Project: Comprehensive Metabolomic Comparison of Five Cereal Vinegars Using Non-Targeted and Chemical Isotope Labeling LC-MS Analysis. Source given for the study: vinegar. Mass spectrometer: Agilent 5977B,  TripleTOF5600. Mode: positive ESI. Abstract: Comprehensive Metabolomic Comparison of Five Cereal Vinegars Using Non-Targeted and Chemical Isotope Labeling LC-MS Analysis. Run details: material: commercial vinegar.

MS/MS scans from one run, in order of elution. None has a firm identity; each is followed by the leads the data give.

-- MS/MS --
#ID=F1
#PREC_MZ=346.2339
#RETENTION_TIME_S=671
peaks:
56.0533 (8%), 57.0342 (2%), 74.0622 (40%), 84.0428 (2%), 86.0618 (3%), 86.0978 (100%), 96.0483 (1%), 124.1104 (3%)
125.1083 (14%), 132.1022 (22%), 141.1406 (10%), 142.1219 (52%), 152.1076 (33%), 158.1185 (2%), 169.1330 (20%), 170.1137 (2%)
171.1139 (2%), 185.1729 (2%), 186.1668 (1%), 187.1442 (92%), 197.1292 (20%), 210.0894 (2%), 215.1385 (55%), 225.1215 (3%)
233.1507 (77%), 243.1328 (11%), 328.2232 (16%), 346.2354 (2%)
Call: Composition C16H32N3O5+; not identified further. Likely class: Polypeptides.
Peaks:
125.1083 C7H13N2+
132.1022 C6H14NO2+
142.1219 C8H16NO+
152.1076 C9H14NO+
169.1330 C9H17N2O+
187.1442 C9H19N2O2+
197.1292 C10H17N2O2+
215.1385 C10H19N2O3+
233.1507 C10H21N2O4+
243.1328 C11H19N2O4+
328.2232 C16H30N3O4+ (H2O lost)
346.2354 C16H32N3O5+ precursor

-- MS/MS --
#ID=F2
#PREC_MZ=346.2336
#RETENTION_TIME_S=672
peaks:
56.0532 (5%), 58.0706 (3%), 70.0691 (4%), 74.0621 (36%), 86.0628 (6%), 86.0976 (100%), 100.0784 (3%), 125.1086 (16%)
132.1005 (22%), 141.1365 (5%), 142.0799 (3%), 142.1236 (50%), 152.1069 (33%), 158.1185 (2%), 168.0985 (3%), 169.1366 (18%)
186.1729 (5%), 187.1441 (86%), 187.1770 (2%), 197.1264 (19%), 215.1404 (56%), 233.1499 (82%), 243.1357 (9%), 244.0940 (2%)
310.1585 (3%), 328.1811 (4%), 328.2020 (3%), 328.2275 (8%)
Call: [M+H]+ of C16H31N3O5; a weak lead is Thr-Leu-Ile, CCC(C)C(NC(=O)C(CC(C)C)NC(=O)C(N)C(C)O)C(=O)O or something close to it.
Peaks:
86.0976 C5H12N+
125.1086 C7H13N2+
142.1236 C8H16NO+
152.1069 C9H14NO+
187.1441 C9H19N2O2+
215.1404 C10H19N2O3+
233.1499 C10H21N2O4+
243.1357 C11H19N2O4+
Candidates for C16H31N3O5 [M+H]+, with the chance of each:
Thr-Ile-Ile, CCC(C)C(NC(=O)C(NC(=O)C(N)C(C)O)C(C)CC)C(=O)O: 0.13
Thr-Ile-Leu, CCC(C)C(NC(=O)C(N)C(C)O)C(=O)NC(CC(C)C)C(=O)O: 0.07
Thr-Leu-Ile, CCC(C)C(NC(=O)C(CC(C)C)NC(=O)C(N)C(C)O)C(=O)O: 0.05
not listed: 0.75

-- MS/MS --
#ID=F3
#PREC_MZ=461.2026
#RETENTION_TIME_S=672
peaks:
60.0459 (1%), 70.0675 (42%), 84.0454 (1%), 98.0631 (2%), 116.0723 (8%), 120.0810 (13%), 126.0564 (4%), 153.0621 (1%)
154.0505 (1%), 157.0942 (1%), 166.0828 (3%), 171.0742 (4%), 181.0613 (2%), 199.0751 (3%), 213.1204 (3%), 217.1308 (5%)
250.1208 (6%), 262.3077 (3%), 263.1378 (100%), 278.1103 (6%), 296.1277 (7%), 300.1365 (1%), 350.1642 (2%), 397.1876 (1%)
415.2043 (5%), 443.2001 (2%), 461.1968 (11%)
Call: Ion C22H29N4O7+, likely [M+H]+ of C22H28N4O7; structure open.
Peaks:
120.0810 C8H10N+
263.1378 C14H19N2O3+
296.1277 C18H18NO3+

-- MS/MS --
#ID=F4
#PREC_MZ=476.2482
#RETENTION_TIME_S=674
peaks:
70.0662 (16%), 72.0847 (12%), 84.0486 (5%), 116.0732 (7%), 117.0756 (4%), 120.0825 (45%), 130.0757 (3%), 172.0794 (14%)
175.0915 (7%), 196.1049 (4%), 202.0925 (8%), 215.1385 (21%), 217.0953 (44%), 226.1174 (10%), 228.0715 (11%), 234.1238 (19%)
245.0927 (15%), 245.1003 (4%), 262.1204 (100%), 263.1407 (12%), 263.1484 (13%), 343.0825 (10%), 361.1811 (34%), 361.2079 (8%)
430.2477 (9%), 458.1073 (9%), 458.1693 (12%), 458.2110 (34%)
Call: Tentative composition C23H34N5O6+.
Peaks:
70.0662 C4H8N+
202.0925 C6H12N5O3+
215.1385 C10H19N2O3+
226.1174 C10H16N3O3+
228.0715 C7H10N5O4+
234.1238 C12H16N3O2+
245.0927 C13H13N2O3+
263.1407 C14H19N2O3+
361.1811 C22H23N3O2+•
361.2079 C15H29N4O6+
430.2477 C22H32N5O4+ (CH2O2 lost)

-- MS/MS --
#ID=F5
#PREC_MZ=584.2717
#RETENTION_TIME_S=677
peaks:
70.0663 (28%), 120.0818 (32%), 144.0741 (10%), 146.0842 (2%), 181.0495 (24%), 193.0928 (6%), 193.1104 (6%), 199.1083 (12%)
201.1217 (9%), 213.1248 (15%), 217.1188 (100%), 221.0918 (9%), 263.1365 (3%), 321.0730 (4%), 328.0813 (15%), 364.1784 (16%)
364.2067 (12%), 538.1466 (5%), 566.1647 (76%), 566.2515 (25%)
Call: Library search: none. No formula scored well. Low-mass fragments fit 120.0818 C8H10N+, 70.0663 C4H8N+. Possible markers: 120.0818 (phenylalanine immonium), 70.0663 (proline immonium).

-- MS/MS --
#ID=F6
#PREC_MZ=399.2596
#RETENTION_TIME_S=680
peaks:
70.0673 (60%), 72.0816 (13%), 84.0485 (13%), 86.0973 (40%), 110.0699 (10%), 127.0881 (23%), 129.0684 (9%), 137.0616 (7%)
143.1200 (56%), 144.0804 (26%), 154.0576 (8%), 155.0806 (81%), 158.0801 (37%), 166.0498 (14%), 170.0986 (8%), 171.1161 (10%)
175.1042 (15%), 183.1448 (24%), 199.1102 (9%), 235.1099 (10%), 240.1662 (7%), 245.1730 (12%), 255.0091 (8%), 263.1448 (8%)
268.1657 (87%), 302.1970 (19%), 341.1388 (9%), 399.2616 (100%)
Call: Tentative composition C19H35N4O5+.
Peaks:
72.0816 C4H10N+
86.0973 C5H12N+
144.0804 C10H10N+
155.0806 C7H11N2O2+
166.0498 C8H8NO3+
171.1161 C13H15+
199.1102 C12H13N3+•
268.1657 C13H22N3O3+
302.1970 C15H28NO5+ (C4H7N3 lost)
399.2616 C19H35N4O5+ precursor

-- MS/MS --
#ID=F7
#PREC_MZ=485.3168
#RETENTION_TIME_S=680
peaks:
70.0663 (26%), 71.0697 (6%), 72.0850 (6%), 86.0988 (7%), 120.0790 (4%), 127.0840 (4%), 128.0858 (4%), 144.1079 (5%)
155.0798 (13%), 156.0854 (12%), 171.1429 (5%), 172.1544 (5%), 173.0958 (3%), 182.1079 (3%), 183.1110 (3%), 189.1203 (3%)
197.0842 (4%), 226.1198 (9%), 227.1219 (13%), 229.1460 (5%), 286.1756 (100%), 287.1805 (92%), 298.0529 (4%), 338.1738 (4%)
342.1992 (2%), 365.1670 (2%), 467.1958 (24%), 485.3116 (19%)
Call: Ion C23H42N5O6+, likely [M+H]+ of C23H41N5O6; structure open. The selected precursor is its M+1 isotope peak.

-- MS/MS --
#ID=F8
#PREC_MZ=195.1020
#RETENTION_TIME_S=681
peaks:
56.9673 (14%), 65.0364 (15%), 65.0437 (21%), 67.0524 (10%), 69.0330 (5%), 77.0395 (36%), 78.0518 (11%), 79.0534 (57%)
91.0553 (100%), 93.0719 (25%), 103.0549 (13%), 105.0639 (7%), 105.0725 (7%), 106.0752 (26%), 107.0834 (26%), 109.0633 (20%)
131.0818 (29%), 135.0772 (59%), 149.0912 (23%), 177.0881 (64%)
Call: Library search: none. No formula scored well. Low-mass fragments fit 103.0549 C8H7+, 91.0553 C7H7+, 77.0395 C6H5+. Possible markers: 91.0553 (benzyl or tropylium).

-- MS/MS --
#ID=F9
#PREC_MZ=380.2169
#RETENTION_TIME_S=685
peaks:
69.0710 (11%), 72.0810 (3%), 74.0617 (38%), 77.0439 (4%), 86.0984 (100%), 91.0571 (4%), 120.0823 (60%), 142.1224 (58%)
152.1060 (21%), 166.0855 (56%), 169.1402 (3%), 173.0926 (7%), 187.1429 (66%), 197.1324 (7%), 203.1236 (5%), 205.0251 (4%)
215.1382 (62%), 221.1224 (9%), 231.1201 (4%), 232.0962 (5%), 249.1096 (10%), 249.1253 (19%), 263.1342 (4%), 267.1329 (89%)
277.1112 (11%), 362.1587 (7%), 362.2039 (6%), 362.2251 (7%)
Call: Composition C19H30N3O5+; not identified further. Likely class: Polypeptides.
Peaks:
69.0710 C5H9+
142.1224 C8H16NO+
152.1060 C9H14NO+
166.0855 C9H12NO2+
173.0926 C7H13N2O3+
187.1429 C9H19N2O2+
197.1324 C15H17+
215.1382 C10H19N2O3+
232.0962 C13H14NO3+
249.1253 C13H17N2O3+
267.1329 C13H19N2O4+

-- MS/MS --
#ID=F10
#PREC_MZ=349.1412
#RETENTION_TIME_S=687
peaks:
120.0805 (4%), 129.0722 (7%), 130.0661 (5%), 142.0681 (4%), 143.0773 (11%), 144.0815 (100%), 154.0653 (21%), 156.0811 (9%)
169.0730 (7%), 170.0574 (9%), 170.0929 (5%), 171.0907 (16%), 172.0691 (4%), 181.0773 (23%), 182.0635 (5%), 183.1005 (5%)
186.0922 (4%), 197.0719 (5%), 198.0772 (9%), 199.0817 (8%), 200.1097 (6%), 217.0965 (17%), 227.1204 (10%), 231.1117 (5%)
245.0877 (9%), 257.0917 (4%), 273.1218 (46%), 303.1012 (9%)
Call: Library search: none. No formula scored well. Low-mass fragments fit 156.0811 C11H10N+, 144.0815 C10H10N+.

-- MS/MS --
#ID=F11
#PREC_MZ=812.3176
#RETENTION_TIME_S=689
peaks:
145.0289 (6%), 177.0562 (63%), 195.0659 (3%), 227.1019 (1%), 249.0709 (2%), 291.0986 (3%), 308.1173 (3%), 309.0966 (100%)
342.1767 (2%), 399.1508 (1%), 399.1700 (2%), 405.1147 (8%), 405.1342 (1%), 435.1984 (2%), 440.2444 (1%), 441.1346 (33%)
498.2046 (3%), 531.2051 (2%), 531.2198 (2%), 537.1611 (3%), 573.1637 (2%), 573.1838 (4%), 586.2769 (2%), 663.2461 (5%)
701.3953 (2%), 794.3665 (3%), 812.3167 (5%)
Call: Tentative composition C34H54NO21+.
Peaks:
145.0289 C9H5O2+
177.0562 C13H7N+•
309.0966 C15H17O7+
441.1346 C27H21O6+
663.2461 C29H43O17+
812.3167 C34H54NO21+ precursor

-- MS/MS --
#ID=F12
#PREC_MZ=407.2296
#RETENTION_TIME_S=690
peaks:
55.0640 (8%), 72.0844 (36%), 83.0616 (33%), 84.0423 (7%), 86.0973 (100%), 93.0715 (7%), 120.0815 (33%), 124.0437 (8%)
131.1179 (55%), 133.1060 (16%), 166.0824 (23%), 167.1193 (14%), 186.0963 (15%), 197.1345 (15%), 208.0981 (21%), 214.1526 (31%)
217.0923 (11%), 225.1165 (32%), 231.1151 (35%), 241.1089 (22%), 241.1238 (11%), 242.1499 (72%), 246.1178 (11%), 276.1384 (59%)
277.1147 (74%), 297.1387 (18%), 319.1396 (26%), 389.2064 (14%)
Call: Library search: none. No formula scored well. Low-mass fragments fit 120.0815 C8H10N+, 86.0973 C5H12N+, 83.0616 C4H7N2+. Possible markers: 120.0815 (phenylalanine immonium), 86.0973 (leucine or isoleucine immonium).

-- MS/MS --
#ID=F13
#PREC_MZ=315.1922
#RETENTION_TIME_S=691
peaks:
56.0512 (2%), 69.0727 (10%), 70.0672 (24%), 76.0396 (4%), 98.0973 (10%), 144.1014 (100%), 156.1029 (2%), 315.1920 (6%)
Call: Ion C15H27N2O5+, likely [M+H]+ of C15H26N2O5; structure open. Likely class: Carboxylic acids and derivatives.
Peaks:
76.0396 C2H6NO2+
98.0973 C6H12N+
144.1014 C7H14NO2+
315.1920 C15H27N2O5+ precursor

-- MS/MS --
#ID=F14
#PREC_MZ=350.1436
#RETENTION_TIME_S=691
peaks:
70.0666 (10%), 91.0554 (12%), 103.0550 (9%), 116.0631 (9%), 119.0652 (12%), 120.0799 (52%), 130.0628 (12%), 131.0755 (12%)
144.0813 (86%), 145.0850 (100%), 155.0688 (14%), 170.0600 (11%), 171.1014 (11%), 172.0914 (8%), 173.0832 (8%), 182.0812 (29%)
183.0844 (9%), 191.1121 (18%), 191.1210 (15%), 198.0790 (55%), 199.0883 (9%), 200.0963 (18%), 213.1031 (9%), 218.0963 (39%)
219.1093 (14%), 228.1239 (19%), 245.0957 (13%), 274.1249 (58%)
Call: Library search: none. No formula scored well. Low-mass fragments fit 144.0813 C10H10N+, 103.0550 C8H7+, 91.0554 C7H7+.

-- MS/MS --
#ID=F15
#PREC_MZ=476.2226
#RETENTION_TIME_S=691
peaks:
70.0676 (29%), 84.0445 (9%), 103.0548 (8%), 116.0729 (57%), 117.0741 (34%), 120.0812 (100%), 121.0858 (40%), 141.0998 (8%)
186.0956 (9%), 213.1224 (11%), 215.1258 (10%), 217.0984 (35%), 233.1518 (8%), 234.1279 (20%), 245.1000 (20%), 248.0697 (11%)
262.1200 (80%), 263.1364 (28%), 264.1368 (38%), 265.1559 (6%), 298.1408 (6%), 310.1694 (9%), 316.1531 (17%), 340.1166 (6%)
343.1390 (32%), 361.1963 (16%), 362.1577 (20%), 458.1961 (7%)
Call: Composition C23H31N4O7+; not identified further. The selected precursor is its M+1 isotope peak.

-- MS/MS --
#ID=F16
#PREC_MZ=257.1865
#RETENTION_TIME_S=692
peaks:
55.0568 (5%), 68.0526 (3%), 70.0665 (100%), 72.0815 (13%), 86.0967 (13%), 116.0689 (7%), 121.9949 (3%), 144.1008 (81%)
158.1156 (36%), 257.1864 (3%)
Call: Composition C13H25N2O3+; not identified further. A better scan would help confirm this.

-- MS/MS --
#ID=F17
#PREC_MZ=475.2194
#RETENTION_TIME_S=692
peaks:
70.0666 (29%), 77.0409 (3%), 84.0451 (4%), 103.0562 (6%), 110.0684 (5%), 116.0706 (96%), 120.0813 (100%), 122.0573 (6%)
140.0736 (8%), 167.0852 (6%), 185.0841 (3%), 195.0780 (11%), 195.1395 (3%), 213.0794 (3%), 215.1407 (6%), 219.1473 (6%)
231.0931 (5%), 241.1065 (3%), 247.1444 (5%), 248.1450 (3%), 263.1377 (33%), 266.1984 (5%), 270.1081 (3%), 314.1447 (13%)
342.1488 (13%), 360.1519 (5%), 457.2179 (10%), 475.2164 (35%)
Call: Ion C23H31N4O7+, likely [M+H]+ of C23H30N4O7; structure open.
Peaks:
116.0706 C5H10NO2+
120.0813 C8H10N+
167.0852 C13H11+
195.0780 C12H9N3+•
215.1407 C10H19N2O3+
247.1444 C14H19N2O2+
263.1377 C14H19N2O3+
475.2164 C23H31N4O7+ precursor
Candidates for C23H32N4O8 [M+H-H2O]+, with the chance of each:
CC(O)C(NC(=O)C(N)CCC(=O)O)C(=O)NC(Cc1ccccc1)C(=O)N1CCCC1C(=O)O (in silico): 0.13
not listed: 0.87

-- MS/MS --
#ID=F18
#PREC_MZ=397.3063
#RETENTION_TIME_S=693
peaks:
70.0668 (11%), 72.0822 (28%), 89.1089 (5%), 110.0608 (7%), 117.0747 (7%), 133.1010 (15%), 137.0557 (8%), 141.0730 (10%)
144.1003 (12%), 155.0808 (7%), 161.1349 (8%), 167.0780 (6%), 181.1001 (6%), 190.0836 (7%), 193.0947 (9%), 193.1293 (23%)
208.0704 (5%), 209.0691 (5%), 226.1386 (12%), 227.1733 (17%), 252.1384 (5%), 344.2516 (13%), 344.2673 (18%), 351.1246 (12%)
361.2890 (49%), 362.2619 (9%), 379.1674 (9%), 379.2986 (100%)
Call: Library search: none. No formula scored well. Low-mass fragments fit 133.1010 C10H13+, 110.0608 C6H8NO+.

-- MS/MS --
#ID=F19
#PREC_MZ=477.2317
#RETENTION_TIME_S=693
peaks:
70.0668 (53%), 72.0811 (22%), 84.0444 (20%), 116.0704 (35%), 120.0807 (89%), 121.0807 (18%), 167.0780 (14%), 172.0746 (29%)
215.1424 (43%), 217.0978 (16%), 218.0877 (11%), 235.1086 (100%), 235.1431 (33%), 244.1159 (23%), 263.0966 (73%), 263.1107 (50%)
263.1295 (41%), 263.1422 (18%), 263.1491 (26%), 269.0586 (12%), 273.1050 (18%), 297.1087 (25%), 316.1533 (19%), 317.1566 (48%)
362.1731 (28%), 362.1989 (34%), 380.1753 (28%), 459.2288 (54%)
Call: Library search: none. No formula scored well. Low-mass fragments fit 120.0807 C8H10N+, 116.0704 C5H10NO2+, 84.0444 C4H6NO+, 72.0811 C4H10N+. Possible markers: 120.0807 (phenylalanine immonium), 84.0444 (glutamate or glutamine fragment).
